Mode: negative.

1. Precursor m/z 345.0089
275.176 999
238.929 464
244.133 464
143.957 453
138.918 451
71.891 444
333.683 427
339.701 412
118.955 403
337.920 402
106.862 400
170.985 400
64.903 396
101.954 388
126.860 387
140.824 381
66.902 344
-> Likely inorganic or metal-containing ion. Estimated probability 0.65. RT = 17.4 min Collision energy 30.

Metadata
Source: Mus musculus
MS platform: Thermo Scientific Orbitrap Fusion
Time: 2 days
Genotype: Slc25a13 knockout
Material: liver
Treatment: 5% glycerol in drinking water
Method: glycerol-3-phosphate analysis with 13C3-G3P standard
Sample: sample source: Liver
Study: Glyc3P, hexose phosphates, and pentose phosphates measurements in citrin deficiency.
